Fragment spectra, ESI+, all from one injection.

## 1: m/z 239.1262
**STRONG (above 20% of base peak)** 239.1257 [C11H20NaO4+ (precursor)], 207.0993 [C10H16NaO3+ (CH4O lost)], 113.0210 [C3H6NaO3+]
**MEDIUM (5-20%)** 105.0338 [C7H5O+], 149.0939 [C8H14NaO+ (C3H6O3 lost)], 165.0891 [C8H14NaO2+ (C3H6O2 lost)]
**WEAK (below 5%)** 109.1014 [C8H13+], 163.0746, 109.0644 [C7H9O+], 123.0808 [C8H11O+], 179.1065 [C11H15O2+ (H5NaO2 lost)]
Assignment: Best ion formula, uncertain: C11H20NaO4+. (p = 0.51). Observed at 176 s.

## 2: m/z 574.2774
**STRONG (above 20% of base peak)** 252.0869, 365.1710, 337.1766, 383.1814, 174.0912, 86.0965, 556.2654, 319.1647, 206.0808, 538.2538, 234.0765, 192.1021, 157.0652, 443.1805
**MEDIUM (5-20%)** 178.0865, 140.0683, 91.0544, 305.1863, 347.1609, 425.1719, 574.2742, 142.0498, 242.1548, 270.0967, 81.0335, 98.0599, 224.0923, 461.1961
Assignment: Losses from the precursor: H2O to 556.2654. Fragments with one fitting formula: 142.0498 C6H8NO3+, 91.0544 C7H7+, 86.0965 C5H12N+, 81.0335 C5H5O+. Tentative formulas, best first: C29H40N3O9+ (score 0.26, explains 96%). Observed at 190 s.

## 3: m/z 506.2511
**STRONG (above 20% of base peak)** 315.1554 [C14H23N2O6+], 86.0966 [C5H12N+]
**MEDIUM (5-20%)** 174.0919 [C11H12NO+], 184.0602 [C8H10NO4+], 506.2505 [C25H36N3O8+ (precursor)], 269.1501 [C13H21N2O4+], 192.1024 [C11H14NO2+], 375.1538 [C19H23N2O6+], 488.2395 [C25H34N3O7+ (H2O lost)], 202.0717 [C8H12NO5+], 209.1285 [C11H17N2O2+], 157.0648 [C11H9O+]
**WEAK (below 5%)** 478.2583, 170.0449 [C7H8NO4+], 158.0820, 101.0220, 376.1393, 369.3589, 123.9822
Assignment: C25H36N3O8+; most likely C25H35N3O8 as [M+H]+. No structure assigned. (p = 0.84). Observed at 196 s.

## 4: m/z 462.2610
**STRONG (above 20% of base peak)** 140.0707 [C7H10NO2+], 225.1598 [C12H21N2O2+], 271.1654 [C13H23N2O4+], 444.2505 [C24H34N3O5+ (H2O lost)], 158.0811 [C7H12NO3+], 174.0912 [C11H12NO+], 86.0965 [C5H12N+], 253.1539 [C13H21N2O3+]
**MEDIUM (5-20%)** 462.2610 [C24H36N3O6+ (precursor)], 331.1659 [C18H23N2O4+], 192.1024 [C11H14NO2+], 313.1540 [C18H21N2O3+], 269.1643 [C17H21N2O+], 349.1769 [C18H25N2O5+], 157.0973 [C7H13N2O2+], 182.0809 [C9H12NO3+], 114.0911 [C6H12NO+], 426.2412 [C24H32N3O4+ (2 H2O lost)], 96.0806 [C6H10N+], 381.2157, 207.1493 [C12H19N2O+], 91.0546 [C7H7+], 287.1763 [C17H23N2O2+], 98.0600 [C5H8NO+], 299.7804, 353.3840
**WEAK (below 5%)** 129.0702 [C10H9+], 76.9615
Assignment: Best ion formula, uncertain: C24H36N3O6+. (p = 0.83). Observed at 200 s.

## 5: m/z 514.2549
**STRONG (above 20% of base peak)** 277.1551 [C15H21N2O3+], 323.1604 [C16H23N2O5+], 206.0814 [C11H12NO3+], 174.0914 [C11H12NO+], 496.2457 [C27H34N3O6+ (H2O lost)], 178.0865 [C10H12NO2+], 305.1495 [C16H21N2O4+], 192.1019 [C11H14NO2+], 224.0921 [C11H14NO4+]
**MEDIUM (5-20%)** 157.0653 [C11H9O+], 109.0284 [C6H5O2+], 514.2546 [C27H36N3O7+ (precursor)], 142.0500 [C6H8NO3+], 397.1765 [C22H25N2O5+], 415.1863 [C22H27N2O6+ (C5H9NO lost)], 160.0760 [C10H10NO+], 478.2351 [C27H32N3O5+ (2 H2O lost)], 291.1706 [C16H23N2O3+], 180.1019 [C10H14NO2+], 380.1505 [C22H22NO5+], 379.1646 [C22H23N2O4+], 255.1496 [C16H19N2O+], 91.0544 [C7H7+], 86.0966 [C5H12N+], 259.1447 [C15H19N2O2+], 362.1400, 188.0706 [C11H10NO2+], 162.0911 [C10H12NO+]
Assignment: C27H36N3O7+; most likely C27H35N3O7 as [M+H]+. No structure assigned. (p = 0.84). Observed at 201 s.

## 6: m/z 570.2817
**STRONG (above 20% of base peak)** 248.0918 [C13H14NO4+], 379.1874 [C19H27N2O6+], 333.1810 [C18H25N2O4+], 86.0966 [C5H12N+], 174.0915 [C11H12NO+], 361.1765 [C19H25N2O5+], 552.2703 [C30H38N3O7+ (H2O lost)], 266.1022 [C13H16NO5+], 151.0392 [C8H7O3+]
**MEDIUM (5-20%)** 202.0861 [C12H12NO2+], 220.0975 [C12H14NO3+], 192.1021 [C11H14NO2+], 439.1876 [C24H27N2O6+], 570.2826 [C30H40N3O8+ (precursor)], 91.0545 [C7H7+], 100.1122 [C6H14N+], 142.0495 [C6H8NO3+], 159.0807 [C11H11O+], 524.2743 [C29H38N3O6+ (CH2O2 lost)], 230.0811 [C13H12NO3+], 157.0647 [C11H9O+], 222.1132 [C12H16NO3+], 421.1772 [C24H25N2O5+], 315.1690, 186.0922 [C12H12NO+], 534.2614 [C30H36N3O6+ (2 H2O lost)], 287.1763 [C17H23N2O2+], 378.1692 [C23H24NO4+]
Assignment: C30H40N3O8+; most likely C30H39N3O8 as [M+H]+. No structure assigned. Likely class: Carboxylic acids and derivatives. (p = 0.86). Observed at 205 s.

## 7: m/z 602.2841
**STRONG (above 20% of base peak)** 602.2844 [C32H41N3NaO7+ (precursor)], 312.0632, 313.0666
**MEDIUM (5-20%)** 285.1587
**WEAK (below 5%)** 424.2208 [C22H31N3NaO4+], 311.1369 [C16H20N2NaO3+], 574.2892 [C31H41N3NaO6+ (CO lost)], 524.2341, 296.1262 [C16H19NNaO3+], 324.8640, 429.9380, 584.2692, 189.8000
Assignment: C32H41N3NaO7+; most likely C32H41N3O7 as [M+Na]+. No structure assigned. This ion alone may not settle the call. (p = 0.79). Observed at 228 s.

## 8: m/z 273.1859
**STRONG (above 20% of base peak)** 273.1853 [C18H25O2+ (precursor)], 196.1415, 231.1748 [C16H23O+ (C2H2O lost)], 213.1639 [C16H21+ (C2H4O2 lost)], 256.1629, 203.1066 [C13H15O2+ (C5H10 lost)]
**MEDIUM (5-20%)** 157.1012 [C12H13+], 109.0648 [C7H9O+], 161.0967 [C11H13O+], 195.1383 [C12H19O2+ (C6H6 lost)], 171.1173 [C13H15+], 161.1326 [C12H17+], 137.0599 [C8H9O2+], 217.1226 [C14H17O2+ (C4H8 lost)]
**WEAK (below 5%)** 119.0857 [C9H11+], 95.0857 [C7H11+], 173.1324 [C13H17+], 121.1015 [C9H13+], 215.1438 [C15H19O+ (C3H6O lost)], 109.1014 [C8H13+], 137.0961 [C9H13O+], 159.0803 [C11H11O+], 175.1119 [C12H15O+ (C6H10O lost)], 145.1013 [C11H13+], 133.1012 [C10H13+], 143.0857 [C11H11+], 135.0802 [C9H11O+], 149.1322 [C11H17+]
Assignment: Ion formula C18H25O2+; adduct and structure open. (p = 1.00). Observed at 239 s.

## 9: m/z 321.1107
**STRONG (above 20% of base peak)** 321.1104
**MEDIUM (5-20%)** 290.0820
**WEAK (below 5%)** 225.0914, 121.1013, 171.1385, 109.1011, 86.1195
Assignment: Fragments with one fitting formula: 171.1385 C10H19O2+, 121.1013 C9H13+, 109.1011 C8H13+. Observed at 242 s.

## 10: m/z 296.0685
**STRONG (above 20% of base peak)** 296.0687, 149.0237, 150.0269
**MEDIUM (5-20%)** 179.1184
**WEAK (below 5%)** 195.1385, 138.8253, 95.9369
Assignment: Ion formula C18H11NNaO2+; adduct and structure open. This ion alone may not settle the call. Observed at 253 s.

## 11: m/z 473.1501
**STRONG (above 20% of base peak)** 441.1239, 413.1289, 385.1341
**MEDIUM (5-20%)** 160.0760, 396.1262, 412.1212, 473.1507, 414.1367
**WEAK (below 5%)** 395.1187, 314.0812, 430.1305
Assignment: Losses from the precursor: CH4O to 441.1239, C2H4O2 to 413.1289. Tentative formulas, best first: C30H21N2O4+ (score 0.19, explains 95%). Observed at 255 s.

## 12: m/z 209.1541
**STRONG (above 20% of base peak)** 84.9599, 133.1013 [C10H13+ (C3H8O2 lost)], 173.1328 [C13H17+ (2 H2O lost)], 109.1013 [C8H13+], 153.1275 [C10H17O+ (C3H4O lost)], 151.1118 [C10H15O+ (C3H6O lost)], 143.9970, 191.1433 [C13H19O+ (H2O lost)]
**MEDIUM (5-20%)** 95.0857 [C7H11+], 102.9704, 107.0857 [C8H11+], 209.1547 [C13H21O2+ (precursor)], 85.9633, 125.0962 [C8H13O+ (C5H8O lost)], 149.1328 [C11H17+ (C2H4O2 lost)], 85.0650 [C5H9O+], 125.9865, 135.1167 [C10H15+ (C3H6O2 lost)], 121.1013 [C9H13+ (C4H8O2 lost)], 145.0007, 131.0855 [C10H11+ (C3H10O2 lost)], 93.0697 [C7H9+], 83.0857 [C6H11+], 109.0649 [C7H9O+], 120.9809, 123.1171 [C9H15+ (C4H6O2 lost)], 126.9898, 149.0967 [C10H13O+ (C3H8O lost)]
Assignment: Ion formula C13H21O2+; adduct and structure open. (p = 1.00). Observed at 258 s.

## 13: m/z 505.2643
**STRONG (above 20% of base peak)** 83.0494 [C5H7O+], 101.0599 [C5H9O2+]
**MEDIUM (5-20%)** 169.0861 [C9H13O3+], 183.1014 [C10H15O3+], 187.0962 [C9H15O4+]
**WEAK (below 5%)** 487.3361, 87.0444, 201.1122, 376.8151, 501.9023, 401.2884, 81.0703
Assignment: C24H41O11+; most likely C24H40O11 as [M+H]+. No structure assigned. (p = 0.71). Observed at 261 s.

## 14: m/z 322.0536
**STRONG (above 20% of base peak)** 322.0536 [C18H12NO3S+ (precursor)]
**MEDIUM (5-20%)** 273.0788 [C18H11NO2+•], 276.0482 [C17H10NOS+ (CH2O2 lost)], 274.0866 [C18H12NO2+ (OS lost)], 278.0636 [C17H12NOS+ (CO2 lost)], 304.0432 [C18H10NO2S+ (H2O lost)]
**WEAK (below 5%)** 233.0838 [C16H11NO+•], 234.0920 [C16H12NO+ (C2O2S lost)], 294.0587 [C17H12NO2S+ (CO lost)], 261.0794 [C17H11NO2+•], 246.0918 [C17H12NO+ (CO2S lost)], 115.0753, 266.0629 [C16H12NOS+ (C2O2 lost)], 245.0828 [C17H11NO+•], 277.0562, 260.0716 [C17H10NO2+ (CH2OS lost)], 200.0170 [C11H6NOS+], 217.0897, 121.0283 [C7H5O2+], 232.0769 [C16H10NO+ (C2H2O2S lost)], 248.0531 [C16H10NS+ (C2H2O3 lost)], 206.0973 [C15H12N+], 272.0705 [C18H10NO2+ (H2OS lost)], 207.0817, 275.0407, 305.0495, 204.0811
Assignment: C18H12NO3S+; most likely C18H11NO3S as [M+H]+. No structure assigned. (p = 0.71). Observed at 263 s.

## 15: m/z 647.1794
**STRONG (above 20% of base peak)** 511.1270, 439.1057 [C27H16N2NaO3+], 647.1788 [C38H28N2NaO7+ (precursor)], 454.1302 [C27H20NO6+], 159.0419 [C8H8NaO2+]
**MEDIUM (5-20%)** 482.1242 [C28H20NO7+], 336.0631 [C20H11NNaO3+], 137.0597 [C8H9O2+], 468.1097 [C27H18NO7+], 510.1178, 467.1442 [C36H19O+], 483.1330
**WEAK (below 5%)** 453.1219, 424.1213, 615.1550, 425.1285, 426.1340, 451.1078, 556.1376, 440.1140
Assignment: C38H28N2NaO7+; most likely C38H28N2O7 as [M+Na]+. No structure assigned. This ion alone may not settle the call. (p = 0.86). Observed at 264 s.

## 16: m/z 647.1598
**STRONG (above 20% of base peak)** 328.0375 [C18H11KNO3+]
**MEDIUM (5-20%)** 343.0612 [C21H11O5+]
**WEAK (below 5%)** 91.9058, 439.1054 [C24H20KN2O4+], 312.0636, 511.1280, 556.1412
Assignment: C38H28KN2O6+; most likely C38H28N2O6 as [M+K]+. No structure assigned. This ion alone may not settle the call. (p = 0.74). Observed at 268 s.

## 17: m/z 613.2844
**STRONG (above 20% of base peak)** 613.2835 [C28H46NaO13+ (precursor)], 309.1314 [C14H22NaO6+]
**MEDIUM (5-20%)** 395.1689, 209.0786 [C9H14NaO4+], 295.1152 [C13H20NaO6+], 495.2195 [C23H36NaO10+], 241.1056 [C10H18NaO5+], 223.0938 [C10H16NaO4+], 409.1840 [C19H30NaO8+], 327.1423 [C14H24NaO7+], 341.1581 [C15H26NaO7+], 513.2290 [C23H38NaO11+], 427.1942 [C19H32NaO9+], 227.0899 [C9H16NaO5+]
**WEAK (below 5%)** 323.1465 [C15H24NaO6+], 527.2451 [C24H40NaO11+ (C4H6O2 lost)], 413.1793, 195.0629 [C8H12NaO4+], 564.1687, 141.0523 [C5H10NaO3+], 469.4349, 91.9055, 266.9580, 152.0930, 76.9694
Assignment: C28H46NaO13+; most likely C28H46O13 as [M+Na]+. No structure assigned. A better scan would help confirm this. (p = 0.83). Observed at 272 s.

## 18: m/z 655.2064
**STRONG (above 20% of base peak)** 431.1394 [C28H19N2O3+], 137.0598 [C8H9O2+], 519.1559 [C31H23N2O6+], 417.1237 [C27H17N2O3+], 388.1213 [C26H16N2O2+•]
**MEDIUM (5-20%)** 416.1164 [C27H16N2O3+•], 459.1343 [C29H19N2O4+], 432.1481 [C28H20N2O3+•], 403.1446 [C27H19N2O2+], 372.1264, 399.1131 [C27H15N2O2+], 274.0857 [C18H12NO2+], 419.1385 [C27H19N2O3+]
**WEAK (below 5%)** 627.0878, 623.0649, 389.1301 [C26H17N2O2+], 336.0824, 335.0785, 121.0281, 371.1189, 487.1303, 591.1545, 404.1165, 360.1277, 359.1188, 612.0651, 491.1609, 563.1580
Assignment: Best ion formula, uncertain: C39H31N2O8+. (p = 0.57). Observed at 285 s.

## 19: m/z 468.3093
**STRONG (above 20% of base peak)** 313.2741 [C19H37O3+], 327.2905 [C20H39O3+]
**MEDIUM (5-20%)** 76.0760 [C3H10NO+], 381.2986, 468.3110 [C22H47NO7P+ (precursor)], 109.1010 [C8H13+]
**WEAK (below 5%)** 454.0018, 136.9187, 196.0028, 85.1016 [C6H13+], 81.0703, 184.9610, 131.0142, 109.1229
Assignment: Best ion formula, uncertain: C22H47NO7P+. A better scan would help confirm this. (p = 0.89). Observed at 295 s.

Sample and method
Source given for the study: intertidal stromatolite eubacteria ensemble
Instrument: Q Exactive
Preparation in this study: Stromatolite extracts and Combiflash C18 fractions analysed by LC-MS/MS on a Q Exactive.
Material: stromatolite
Flag: 10
Setting: intertidal pool
Project: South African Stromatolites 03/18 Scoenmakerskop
